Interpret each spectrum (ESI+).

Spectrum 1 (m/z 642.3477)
430.2950  100.0 = C26H40NO4+ / 412.2841  78.0 = C26H38NO3+ / 337.2519  41.5 = C24H33O+ / 400.2848  24.6 = C25H38NO3+ / 448.3065  15.8 = C26H42NO5+ / 319.2418  14.3 = C24H31+ / 355.2623  11.9 = C24H35O2+ / 76.0393  11.2 = C2H6NO2+ / 466.3158  5.4 = C26H44NO6+ / 141.0181  4.6 = C6H5O4+ / 213.1634  3.0 / 223.1475  2.9 / 145.1017  2.4 / 158.0822  2.2 / 199.8388  2.2 / 91.9821  2.2 / 299.8486  2.1 / 92.0788  2.0
Annotation: Tentatively CC(CCC(=O)NCC(=O)O)C1CCC2C3C(O)CC4CC(OC5OC(C(=O)O)C(O)C(O)C5O)CCC4(C)C3CC(O)C12C or a related isomer (C32H51NO12, [M+H]+). Eluted at 12.2 min.
Chance of each structure for C32H51NO12 [M+H]+: CC(CCC(=O)NCC(=O)O)C1CCC2C3C(O)CC4CC(OC5OC(C(=O)O)C(O)C(O)C5O)CCC4(C)C3CC(O)C12C, p=0.18 | CC(CCC(=O)NCC(=O)O)C1CCC2C3CCC4CC(OC5OC(C(=O)O)C(O)C(O)C5O)CC(O)C4(C)C3CC(O)C12C, p=0.08 | CC(CCC(=O)NCC(=O)O)C1CCC2C3C(O)C(OC4OC(C(=O)O)C(O)C(O)C4O)C4CC(O)CCC4(C)C3CCC12C (in silico), p=0.03 | none of these, p=0.71

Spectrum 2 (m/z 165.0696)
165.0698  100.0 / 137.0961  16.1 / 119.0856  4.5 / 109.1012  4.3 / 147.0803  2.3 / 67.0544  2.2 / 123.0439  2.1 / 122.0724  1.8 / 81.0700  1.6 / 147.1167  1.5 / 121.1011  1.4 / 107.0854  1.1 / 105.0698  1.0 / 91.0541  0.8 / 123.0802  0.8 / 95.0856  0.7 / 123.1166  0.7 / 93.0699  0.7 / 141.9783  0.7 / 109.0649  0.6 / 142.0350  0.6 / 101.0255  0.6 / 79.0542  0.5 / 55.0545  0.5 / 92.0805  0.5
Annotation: Ion formula probably C13H9+. This ion alone may not settle the call. Eluted at 12.2 min.

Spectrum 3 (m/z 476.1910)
300.1593  100.0 = C18H22NO3+ / 215.0701  62.6 = C13H11O3+ / 112.0757  50.8 = C6H10NO+ / 86.0964  11.3 = C5H12N+ / 187.0762  6.9 = C12H11O2+ / 476.1906  5.5 = C24H30NO9+ precursor / 164.1067  4.7 = C10H14NO+ / 173.0593  4.7 = C11H9O2+ / 84.0809  4.5 = C5H10N+ / 169.0641  4.2 = C12H9O+ / 69.0700  4.1 = C5H9+ / 197.0589  3.0 / 300.1306  2.7
Annotation: Ion C24H30NO9+, likely [M+H]+ of C24H29NO9; structure open. Eluted at 12.2 min.

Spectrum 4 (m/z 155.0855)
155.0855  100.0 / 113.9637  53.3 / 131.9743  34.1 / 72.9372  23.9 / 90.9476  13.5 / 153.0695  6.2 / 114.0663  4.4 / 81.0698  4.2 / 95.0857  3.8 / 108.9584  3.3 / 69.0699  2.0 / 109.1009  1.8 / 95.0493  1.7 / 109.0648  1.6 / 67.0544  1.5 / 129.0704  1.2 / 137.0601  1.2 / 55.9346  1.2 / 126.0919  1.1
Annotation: Not annotated. Eluted at 12.2 min.

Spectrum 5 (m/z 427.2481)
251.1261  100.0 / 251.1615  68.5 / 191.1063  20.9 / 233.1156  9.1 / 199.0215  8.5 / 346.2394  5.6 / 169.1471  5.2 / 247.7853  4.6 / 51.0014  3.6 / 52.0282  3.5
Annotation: No confident match or formula. Eluted at 12.2 min.

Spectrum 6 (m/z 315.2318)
315.2325  100.0 = C21H31O2+ precursor / 297.2209  32.7 = C21H29O+ / 279.2101  19.2 = C21H27+ / 85.0284  11.1 = C4H5O2+ / 135.1171  8.4 = C10H15+ / 187.1117  7.2 = C13H15O+ / 161.1323  7.2 = C12H17+ / 197.1330  6.2 = C15H17+ / 251.1178  6.0 / 256.1621  5.8 / 159.1169  5.7 = C12H15+ / 145.1011  5.3 = C11H13+ / 85.0647  4.9 = C5H9O+ / 185.1320  4.8 = C14H17+ / 253.1954  4.7 = C19H25+ / 215.1430  4.4 = C15H19O+ / 147.1166  4.4 = C11H15+ / 269.2265  4.4 = C20H29+ / 121.1011  4.3 = C9H13+ / 149.1325  4.2 = C11H17+ / 95.0856  4.0 = C7H11+ / 107.0855  4.0 = C8H11+ / 86.0317  3.8 / 81.0699  3.8 = C6H9+ / 223.1484  3.8 / 157.1007  3.7 = C12H13+ / 227.1808  3.7 / 269.1247  3.6
Annotation: [M+H-H2O]+ of C21H32O3, probably Alfaxalone, CC(=O)C1CCC2C3CCC4CC(O)CCC4(C)C3C(=O)CC12C. Eluted at 12.3 min.
Chance of each structure for C21H32O3 [M+H-H2O]+: Alfaxalone, CC(=O)C1CCC2C3CCC4CC(O)CCC4(C)C3C(=O)CC12C, p=0.78 | CC(=O)C1CCC2C3CCC4CC(O)CCC4(C)C3C3OC3C12C, p=0.04 | none of these, p=0.18

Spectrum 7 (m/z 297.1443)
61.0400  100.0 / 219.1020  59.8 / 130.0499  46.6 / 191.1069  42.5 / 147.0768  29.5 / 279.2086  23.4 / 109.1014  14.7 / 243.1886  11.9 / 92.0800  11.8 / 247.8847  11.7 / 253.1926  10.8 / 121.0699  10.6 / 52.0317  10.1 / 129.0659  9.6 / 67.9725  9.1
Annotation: Ranked ion formulas (unconfirmed): C14H21N2O5+ (score 0.81, explains 61%). If right, neutral C14H20N2O5, [M+H]+. Assuming C14H21N2O5+: assigned ions: 219.1020 C13H15O3+, 191.1069 C12H15O2+, 147.0768 C5H11N2O3+, 130.0499 C5H8NO3+, 129.0659 C5H9N2O2+, 109.1014 C8H13+. Eluted at 12.3 min.

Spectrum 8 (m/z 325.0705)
122.0270  100.0 = C3H8NO2S+ / 103.0576  61.4 = C5H11S+ / 164.0375  57.5 = C5H10NO3S+ / 130.0499  40.4 = C5H8NO3+ / 266.1442  30.5 / 196.0284  19.4 = C6H14NS3+ / 88.0393  14.0 = C3H6NO2+ / 146.0271  11.8 = C5H8NO2S+ / 118.0321  10.2 = C4H8NOS+ / 265.1408  7.0 / 76.0215  6.8 = C2H6NS+ / 148.0249  5.9 = C5H10NS2+ / 84.0444  4.6 = C4H6NO+ / 261.1450  3.3 / 107.0104  2.5 / 61.0108  2.3 / 149.0958  2.3
Annotation: [M+H]+ of C11H20N2O3S3; best candidate, uncertain: CSCCCCNC(=S)SCC(NC(C)=O)C(=O)O. Eluted at 12.3 min.
Chance of each structure for C11H20N2O3S3 [M+H]+: CSCCCCNC(=S)SCC(NC(C)=O)C(=O)O, p=0.63 | none of these, p=0.37

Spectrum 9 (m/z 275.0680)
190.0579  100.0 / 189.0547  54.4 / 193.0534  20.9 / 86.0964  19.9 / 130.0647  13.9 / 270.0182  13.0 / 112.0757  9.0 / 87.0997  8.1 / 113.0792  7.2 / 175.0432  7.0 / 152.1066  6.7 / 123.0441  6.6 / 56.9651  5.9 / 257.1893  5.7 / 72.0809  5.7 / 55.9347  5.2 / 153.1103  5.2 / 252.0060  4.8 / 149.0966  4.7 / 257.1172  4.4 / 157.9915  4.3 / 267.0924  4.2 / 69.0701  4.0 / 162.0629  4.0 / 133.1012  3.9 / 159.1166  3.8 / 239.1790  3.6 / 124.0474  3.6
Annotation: By mass alone: 152.1066 C9H14NO+, 130.0647 C9H8N+, 123.0441 C7H7O2+, 112.0757 C6H10NO+, 86.0964 C5H12N+, 72.0809 C4H10N+. Possible markers: 86.0964 (leucine or isoleucine immonium). Eluted at 12.3 min.

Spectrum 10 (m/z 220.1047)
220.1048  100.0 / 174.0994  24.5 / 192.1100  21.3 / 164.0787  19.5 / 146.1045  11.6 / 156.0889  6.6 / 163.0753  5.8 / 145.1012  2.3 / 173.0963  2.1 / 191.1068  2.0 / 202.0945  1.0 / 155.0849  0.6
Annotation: Ion formula C13H15O3+; adduct and structure open. The selected precursor is its M+1 isotope peak. Eluted at 12.3 min.

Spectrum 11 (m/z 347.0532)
152.0318  100.0 = C5H7NNaO3+ / 347.0529  34.6 = C11H20N2NaO3S3+ precursor / 186.0195  34.1 = C5H9NNaO3S+ / 255.1731  8.3 / 301.1794  6.0 / 287.0314  4.2 = C9H16N2NaOS3+ / 329.1748  2.8 / 142.0668  2.8 / 311.1629  2.1 / 283.1689  2.1
Annotation: [M+Na]+ of C11H20N2O3S3; best candidate, uncertain: CSCCCCNC(=S)SCC(NC(C)=O)C(=O)O. Eluted at 12.3 min.
Chance of each structure for C11H20N2O3S3 [M+Na]+: CSCCCCNC(=S)SCC(NC(C)=O)C(=O)O, p=0.51 | none of these, p=0.49

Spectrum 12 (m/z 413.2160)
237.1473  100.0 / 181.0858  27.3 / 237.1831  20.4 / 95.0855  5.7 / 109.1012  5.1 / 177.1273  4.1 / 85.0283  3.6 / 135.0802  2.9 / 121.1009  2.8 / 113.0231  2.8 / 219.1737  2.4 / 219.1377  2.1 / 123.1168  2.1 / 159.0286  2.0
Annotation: Mass differences fit C6H8O6 to 237.1831. By mass alone: 109.1012 C8H13+, 95.0855 C7H11+. Eluted at 12.3 min.

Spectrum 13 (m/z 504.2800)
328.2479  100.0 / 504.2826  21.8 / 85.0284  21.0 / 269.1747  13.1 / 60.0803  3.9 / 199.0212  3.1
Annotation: Mass differences fit C6H8O6 to 328.2479. By mass alone: 85.0284 C4H5O2+. Possible markers: 85.0284 (the acylcarnitine marker). Eluted at 12.4 min.

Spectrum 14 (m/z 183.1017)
113.9636  100.0 / 183.1005  89.2 = C10H15O3+ precursor / 159.9693  69.3 / 95.0855  65.8 = C7H11+ / 105.0334  61.2 = C7H5O+ / 165.0910  51.3 = C10H13O2+ / 118.9672  50.3 / 131.9743  49.8 / 81.0699  49.3 = C6H9+ / 123.0804  47.7 = C8H11O+ / 137.0964  44.8 = C9H13O+ / 141.9586  44.4 / 155.0854  33.5 / 91.0544  28.7 = C7H7+ / 109.1013  28.4 = C8H13+ / 141.9835  28.3 / 67.0543  25.9 = C5H7+ / 165.0703  25.1 / 71.0494  23.5 = C4H7O+ / 155.9752  20.8 / 123.1162  20.7 / 137.0708  20.5 / 72.9370  20.3 / 79.0539  20.2 = C6H7+ / 119.0857  19.2 = C9H11+ / 111.0448  18.9 = C6H7O2+ / 137.0606  18.2 = C8H9O2+ / 147.1159  17.6
Annotation: Ion C10H15O3+, likely [M+H]+ of C10H14O3; structure open. Eluted at 12.4 min.

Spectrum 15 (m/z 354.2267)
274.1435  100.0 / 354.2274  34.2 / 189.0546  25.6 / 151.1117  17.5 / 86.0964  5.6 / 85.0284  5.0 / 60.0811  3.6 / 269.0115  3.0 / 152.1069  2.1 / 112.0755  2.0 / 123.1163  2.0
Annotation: Ranked ion formulas (unconfirmed): C19H32NO5+ (score 0.84, explains 91%). Assuming C19H32NO5+: fragments: 274.1435 C16H20NO3+, 189.0546 C11H9O3+, 151.1117 C10H15O+, 85.0284 C4H5O2+. Eluted at 12.4 min.

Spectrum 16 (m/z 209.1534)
133.1012  100.0 = C10H13+ / 209.1529  40.5 = C13H21O2+ precursor / 191.1430  38.5 = C13H19O+ / 191.1066  32.2 / 149.0962  29.4 = C10H13O+ / 173.1323  19.2 = C13H17+ / 131.0855  18.1 = C10H11+ / 149.1327  15.8 = C11H17+ / 173.0961  14.4 / 167.0702  12.8 / 163.1122  12.1 = C11H15O+ / 93.0700  10.2 = C7H9+ / 81.0699  10.0 = C6H9+ / 145.1013  10.0 = C11H13+ / 107.0854  8.8 = C8H11+ / 97.0649  8.4 = C6H9O+ / 191.0697  6.9 / 95.0854  6.6 = C7H11+ / 111.0806  6.4 = C7H11O+ / 109.0646  5.8 = C7H9O+ / 147.0807  5.5 = C10H11O+ / 139.0753  5.5 = C8H11O2+ / 105.0695  5.4 = C8H9+ / 163.1479  5.3 = C12H19+ / 177.0547  5.1 / 67.0545  5.1 = C5H7+ / 91.0541  4.8 = C7H7+ / 121.1012  4.5 = C9H13+
Annotation: Ion C13H21O2+, likely [M+H]+ of C13H20O2; structure open. Eluted at 12.5 min.

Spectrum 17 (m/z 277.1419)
173.0962  100.0 = C12H13O+ / 277.1421  56.3 = C14H22NaO4+ precursor / 259.1335  12.7 / 231.1373  12.0 / 121.1014  8.9 = C9H13+ / 135.1168  8.7 = C10H15+ / 93.0699  7.1 = C7H9+ / 241.1218  6.2 / 81.0700  6.1 = C6H9+ / 259.1690  5.9 / 235.1694  5.7 / 95.0856  5.2 = C7H11+ / 259.2053  5.2 / 107.0852  4.7 = C8H11+ / 133.1013  4.4 = C10H13+ / 67.0543  4.4 = C5H7+ / 147.1158  4.3 = C11H15+ / 109.1012  4.3 = C8H13+ / 145.1007  4.2 = C11H13+ / 149.1324  4.0 = C11H17+ / 217.1956  3.5 / 123.1167  3.4 / 189.1264  3.3 / 215.1053  3.3 / 79.0542  3.3 / 217.1220  2.7 / 165.0911  2.7 / 181.1224  2.6
Annotation: Ion formula probably C14H22NaO4+. This ion alone may not settle the call. Eluted at 12.6 min.

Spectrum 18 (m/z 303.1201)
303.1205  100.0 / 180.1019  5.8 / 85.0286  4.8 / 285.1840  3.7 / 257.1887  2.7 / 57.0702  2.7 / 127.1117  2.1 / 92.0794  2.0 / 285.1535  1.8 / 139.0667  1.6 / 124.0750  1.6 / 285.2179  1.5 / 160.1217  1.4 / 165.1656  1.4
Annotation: Ion formula probably C15H20NaO5+. This ion alone may not settle the call. Eluted at 12.6 min.

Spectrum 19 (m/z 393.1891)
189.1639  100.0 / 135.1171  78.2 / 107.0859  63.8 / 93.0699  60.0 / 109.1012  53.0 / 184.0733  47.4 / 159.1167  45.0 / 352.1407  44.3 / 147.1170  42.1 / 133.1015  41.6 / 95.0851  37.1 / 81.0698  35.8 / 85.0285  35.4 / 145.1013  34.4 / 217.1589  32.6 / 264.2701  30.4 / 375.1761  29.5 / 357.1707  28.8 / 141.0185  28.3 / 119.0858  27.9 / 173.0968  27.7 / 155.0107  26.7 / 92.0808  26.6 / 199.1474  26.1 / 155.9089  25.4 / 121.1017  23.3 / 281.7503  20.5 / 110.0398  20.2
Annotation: Ranked ion formulas (unconfirmed): C21H29O7+ (score 0.61, explains 87%). If right, neutral C21H28O7, [M+H]+. Assuming C21H29O7+: assigned ions: 357.1707 C21H25O5+, 217.1589 C15H21O+, 199.1474 C15H19+, 189.1639 C14H21+, 173.0968 C12H13O+, 159.1167 C12H15+, 147.1170 C11H15+, 145.1013 C11H13+, 141.0185 C6H5O4+, 135.1171 C10H15+, 133.1015 C10H13+, 121.1017 C9H13+, 119.0858 C9H11+, 109.1012 C8H13+, 107.0859 C8H11+, 95.0851 C7H11+, 93.0699 C7H9+, 85.0285 C4H5O2+, 81.0698 C6H9+. Eluted at 12.7 min.

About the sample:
Organism or sample type: Homo sapiens
Method: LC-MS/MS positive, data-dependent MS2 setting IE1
Treatment: nonsmokers
Material: urine
Data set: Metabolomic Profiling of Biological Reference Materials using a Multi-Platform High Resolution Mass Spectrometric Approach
Tags: Metabolomics, Biofluid
Repository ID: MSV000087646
